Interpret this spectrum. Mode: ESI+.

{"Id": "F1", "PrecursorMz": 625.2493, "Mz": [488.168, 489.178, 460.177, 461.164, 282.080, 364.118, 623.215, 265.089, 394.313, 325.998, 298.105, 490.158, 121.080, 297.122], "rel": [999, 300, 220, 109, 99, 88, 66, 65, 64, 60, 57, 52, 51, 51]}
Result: Best ion formula, uncertain: C36H37N2O8+. A better scan would help confirm this. Eluted at 12.3 min.
Peak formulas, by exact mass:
  265.089: C10H17O8+
  297.122: C17H17N2O3+
  298.105: C17H16NO4+
  364.118: C21H18NO5+
  460.177: C27H26NO6+
  488.168: C28H26NO7+
  489.178: C31H25N2O4+
  490.158: C31H24NO5+
Possible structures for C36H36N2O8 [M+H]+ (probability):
  7% Cannabisin D, COc1cc(C2c3cc(O)c(OC)cc3C=C(C(=O)NCCc3ccc(O)cc3)C2C(=O)NCCc2ccc(O)cc2)ccc1O
  3% COc1cc(C2c3cc(O)c(OC)cc3C(=CC(=O)NCCc3ccc(O)cc3)C2C(=O)NCCc2ccc(O)cc2)ccc1O
  90% other

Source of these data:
Species: Bacteria (unidentified marine isolate)
Mass spectrometer: micrOTOF-Q II
Run details: medium: A1 liquid medium; material: bacterial culture extract; insecticidal activity class: C; extract: ethyl acetate; method: C18 reverse phase, ESI positive, micrOTOF-Q II
Title: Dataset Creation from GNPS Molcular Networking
